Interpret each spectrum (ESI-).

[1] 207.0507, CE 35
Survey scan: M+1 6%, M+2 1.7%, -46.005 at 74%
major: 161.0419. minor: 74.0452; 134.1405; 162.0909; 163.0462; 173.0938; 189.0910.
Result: Ion formula probably C7H11O7-. Retention time: 16.7 min.

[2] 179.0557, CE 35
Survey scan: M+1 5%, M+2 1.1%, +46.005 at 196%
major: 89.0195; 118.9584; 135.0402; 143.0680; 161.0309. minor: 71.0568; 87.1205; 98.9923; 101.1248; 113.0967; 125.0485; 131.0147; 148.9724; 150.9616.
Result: Ion formula probably C6H11O6-. This ion alone may not settle the call. Much of the strong signal is not assigned to this ion. Retention time: 16.8 min.

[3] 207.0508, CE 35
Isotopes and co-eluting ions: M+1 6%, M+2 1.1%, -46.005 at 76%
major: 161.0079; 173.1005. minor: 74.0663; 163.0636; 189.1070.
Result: Ion formula probably C7H11O7-. This ion alone may not settle the call. (p = 0.85). Retention time: 16.8 min.
Peak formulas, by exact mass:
  161.0079: C5H5O6-

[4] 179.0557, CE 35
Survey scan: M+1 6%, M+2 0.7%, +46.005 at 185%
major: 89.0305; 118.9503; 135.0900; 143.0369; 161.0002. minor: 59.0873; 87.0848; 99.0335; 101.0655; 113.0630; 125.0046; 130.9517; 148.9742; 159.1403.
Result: Ion formula probably C6H11O6-. This ion alone may not settle the call. Much of the strong signal is not assigned to this ion. Retention time: 16.8 min.

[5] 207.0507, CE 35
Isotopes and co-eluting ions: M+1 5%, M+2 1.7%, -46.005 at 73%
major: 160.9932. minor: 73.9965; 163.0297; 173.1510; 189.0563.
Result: Ion formula probably C7H11O7-. This ion alone may not settle the call. Much of the strong signal is not assigned to this ion. Retention time: 16.8 min.

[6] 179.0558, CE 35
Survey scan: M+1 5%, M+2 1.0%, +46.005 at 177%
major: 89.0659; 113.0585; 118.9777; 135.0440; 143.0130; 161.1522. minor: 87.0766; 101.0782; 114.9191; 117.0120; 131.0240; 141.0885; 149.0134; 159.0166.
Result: Ion formula probably C6H11O6-. This ion alone may not settle the call. Much of the strong signal is not assigned to this ion. Retention time: 16.8 min.

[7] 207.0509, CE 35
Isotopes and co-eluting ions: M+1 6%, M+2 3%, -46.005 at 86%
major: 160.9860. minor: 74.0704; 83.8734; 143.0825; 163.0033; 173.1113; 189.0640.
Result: Ion formula probably C7H11O7-. This ion alone may not settle the call. Much of the strong signal is not assigned to this ion. Retention time: 16.9 min.

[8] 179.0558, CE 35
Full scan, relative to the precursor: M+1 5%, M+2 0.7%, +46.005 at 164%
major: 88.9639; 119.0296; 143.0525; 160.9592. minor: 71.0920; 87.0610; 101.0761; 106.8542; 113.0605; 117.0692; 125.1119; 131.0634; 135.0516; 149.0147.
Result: Ion formula probably C6H11O6-. This ion alone may not settle the call. Much of the strong signal is not assigned to this ion. Retention time: 16.9 min.

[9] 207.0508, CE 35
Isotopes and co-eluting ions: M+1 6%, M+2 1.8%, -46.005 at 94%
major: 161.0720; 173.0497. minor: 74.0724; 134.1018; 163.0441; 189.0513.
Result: Ion formula probably C7H11O7-. This ion alone may not settle the call. Much of the strong signal is not assigned to this ion. Retention time: 16.9 min.

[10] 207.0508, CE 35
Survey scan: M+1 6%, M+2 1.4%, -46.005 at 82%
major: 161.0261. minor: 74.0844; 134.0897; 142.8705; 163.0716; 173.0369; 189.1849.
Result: Ion formula probably C7H11O7-. This ion alone may not settle the call. Much of the strong signal is not assigned to this ion. Retention time: 16.9 min.

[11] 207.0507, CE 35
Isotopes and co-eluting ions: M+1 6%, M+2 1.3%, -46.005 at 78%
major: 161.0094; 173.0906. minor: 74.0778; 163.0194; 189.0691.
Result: Ion formula probably C7H11O7-. This ion alone may not settle the call. (p = 0.83). Retention time: 16.9 min.
Peak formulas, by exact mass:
  161.0094: C5H5O6-

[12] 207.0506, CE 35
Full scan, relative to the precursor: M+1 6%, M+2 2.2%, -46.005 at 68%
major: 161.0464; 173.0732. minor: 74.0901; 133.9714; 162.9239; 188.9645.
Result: Ion formula probably C7H11O7-. (p = 0.66). Retention time: 17.0 min.
Peak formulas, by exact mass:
  161.0464: C6H9O5-

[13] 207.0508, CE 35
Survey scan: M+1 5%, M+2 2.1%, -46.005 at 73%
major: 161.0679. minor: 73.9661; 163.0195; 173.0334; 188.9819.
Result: Ion formula probably C7H11O7-. This ion alone may not settle the call. Much of the strong signal is not assigned to this ion. Retention time: 17.0 min.

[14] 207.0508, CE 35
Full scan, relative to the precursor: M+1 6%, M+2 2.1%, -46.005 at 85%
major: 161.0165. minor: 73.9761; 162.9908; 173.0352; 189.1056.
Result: Ion formula probably C7H11O7-. This ion alone may not settle the call. Much of the strong signal is not assigned to this ion. Retention time: 17.0 min.

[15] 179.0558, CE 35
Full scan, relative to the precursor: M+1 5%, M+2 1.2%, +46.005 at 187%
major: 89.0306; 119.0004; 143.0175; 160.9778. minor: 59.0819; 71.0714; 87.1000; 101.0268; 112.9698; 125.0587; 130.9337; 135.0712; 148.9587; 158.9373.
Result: Ion formula probably C6H11O6-. This ion alone may not settle the call. Much of the strong signal is not assigned to this ion. Retention time: 17.0 min.

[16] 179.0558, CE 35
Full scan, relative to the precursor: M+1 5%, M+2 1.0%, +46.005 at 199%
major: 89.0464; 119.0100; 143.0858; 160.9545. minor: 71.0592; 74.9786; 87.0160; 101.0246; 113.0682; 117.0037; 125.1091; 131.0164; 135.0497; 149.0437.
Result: Ion formula probably C6H11O6-. This ion alone may not settle the call. Much of the strong signal is not assigned to this ion. Retention time: 17.1 min.

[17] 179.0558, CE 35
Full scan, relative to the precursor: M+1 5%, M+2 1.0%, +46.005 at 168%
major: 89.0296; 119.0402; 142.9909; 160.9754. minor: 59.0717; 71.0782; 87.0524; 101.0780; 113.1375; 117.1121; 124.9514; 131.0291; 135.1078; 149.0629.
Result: Ion formula probably C6H11O6-. This ion alone may not settle the call. Much of the strong signal is not assigned to this ion. Retention time: 17.1 min.

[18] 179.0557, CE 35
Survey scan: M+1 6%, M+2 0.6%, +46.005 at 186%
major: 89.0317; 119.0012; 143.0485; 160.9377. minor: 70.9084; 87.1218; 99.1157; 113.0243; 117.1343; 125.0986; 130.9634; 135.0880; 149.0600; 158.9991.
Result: Ion formula probably C6H11O6-. This ion alone may not settle the call. Much of the strong signal is not assigned to this ion. Retention time: 17.2 min.

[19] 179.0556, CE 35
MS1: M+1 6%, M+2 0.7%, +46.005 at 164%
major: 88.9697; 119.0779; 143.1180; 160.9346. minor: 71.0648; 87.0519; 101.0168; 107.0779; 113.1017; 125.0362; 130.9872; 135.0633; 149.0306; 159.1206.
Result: Ion formula probably C6H11O6-. This ion alone may not settle the call. Much of the strong signal is not assigned to this ion. Retention time: 17.2 min.

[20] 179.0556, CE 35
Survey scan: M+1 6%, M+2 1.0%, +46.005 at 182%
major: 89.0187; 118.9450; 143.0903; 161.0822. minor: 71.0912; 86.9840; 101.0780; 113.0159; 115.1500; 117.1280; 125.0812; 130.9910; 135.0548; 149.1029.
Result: Ion formula probably C6H11O6-. This ion alone may not settle the call. Much of the strong signal is not assigned to this ion. Retention time: 17.3 min.

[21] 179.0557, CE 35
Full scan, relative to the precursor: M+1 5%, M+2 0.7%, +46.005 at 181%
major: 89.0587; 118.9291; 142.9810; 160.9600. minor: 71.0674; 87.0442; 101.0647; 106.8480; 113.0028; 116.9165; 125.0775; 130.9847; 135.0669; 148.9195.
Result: Ion formula probably C6H11O6-. This ion alone may not settle the call. Much of the strong signal is not assigned to this ion. Retention time: 17.3 min.

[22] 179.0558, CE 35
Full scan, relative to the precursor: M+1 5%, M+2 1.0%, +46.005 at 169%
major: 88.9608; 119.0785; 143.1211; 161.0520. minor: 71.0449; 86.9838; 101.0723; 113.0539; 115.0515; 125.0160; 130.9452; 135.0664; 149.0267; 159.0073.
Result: Ion formula probably C6H11O6-. This ion alone may not settle the call. Much of the strong signal is not assigned to this ion. Retention time: 17.3 min.

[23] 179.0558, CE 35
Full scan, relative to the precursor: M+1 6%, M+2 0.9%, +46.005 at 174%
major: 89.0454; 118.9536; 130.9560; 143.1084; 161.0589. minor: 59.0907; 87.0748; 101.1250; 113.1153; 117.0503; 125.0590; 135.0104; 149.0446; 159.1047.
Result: Ion formula probably C6H11O6-. This ion alone may not settle the call. Much of the strong signal is not assigned to this ion. Retention time: 17.4 min.

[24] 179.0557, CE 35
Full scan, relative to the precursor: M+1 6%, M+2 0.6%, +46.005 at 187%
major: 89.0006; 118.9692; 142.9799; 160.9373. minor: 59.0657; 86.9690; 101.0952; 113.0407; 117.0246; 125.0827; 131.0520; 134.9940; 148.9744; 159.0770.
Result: Ion formula probably C6H11O6-. This ion alone may not settle the call. Much of the strong signal is not assigned to this ion. Retention time: 17.4 min.

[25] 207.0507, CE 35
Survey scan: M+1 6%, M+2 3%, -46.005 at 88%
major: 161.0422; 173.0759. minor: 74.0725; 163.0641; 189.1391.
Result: Ion formula probably C7H11O7-. This ion alone may not settle the call. Retention time: 17.5 min.

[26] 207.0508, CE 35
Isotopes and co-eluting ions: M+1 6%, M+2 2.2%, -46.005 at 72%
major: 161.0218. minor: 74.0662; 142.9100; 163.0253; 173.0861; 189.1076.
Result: Ion formula probably C7H11O7-. This ion alone may not settle the call. Much of the strong signal is not assigned to this ion. Retention time: 17.5 min.

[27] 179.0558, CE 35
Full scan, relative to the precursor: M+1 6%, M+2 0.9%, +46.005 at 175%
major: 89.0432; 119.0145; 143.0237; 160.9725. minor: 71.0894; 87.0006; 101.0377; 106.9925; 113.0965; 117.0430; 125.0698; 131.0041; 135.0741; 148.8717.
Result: Ion formula probably C6H11O6-. This ion alone may not settle the call. Much of the strong signal is not assigned to this ion. Retention time: 17.5 min.

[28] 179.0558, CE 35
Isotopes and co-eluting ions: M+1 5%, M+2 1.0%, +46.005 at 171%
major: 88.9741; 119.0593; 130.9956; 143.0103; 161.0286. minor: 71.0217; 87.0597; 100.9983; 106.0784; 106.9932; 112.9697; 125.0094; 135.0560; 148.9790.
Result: Ion formula probably C6H11O6-. This ion alone may not settle the call. Much of the strong signal is not assigned to this ion. Retention time: 17.6 min.

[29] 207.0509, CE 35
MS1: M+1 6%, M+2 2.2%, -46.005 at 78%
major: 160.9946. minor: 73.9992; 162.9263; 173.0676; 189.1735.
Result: Ion formula probably C7H11O7-. This ion alone may not settle the call. Much of the strong signal is not assigned to this ion. Retention time: 17.6 min.

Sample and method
Listed for the study as a whole: Jatropha curcas, blank sample
Acquired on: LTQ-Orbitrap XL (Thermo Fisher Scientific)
Sample metadata: dev stage: stage 3; isolate: KDRI2022_SE15_JC0003; organism: Jatropha curcas
Study: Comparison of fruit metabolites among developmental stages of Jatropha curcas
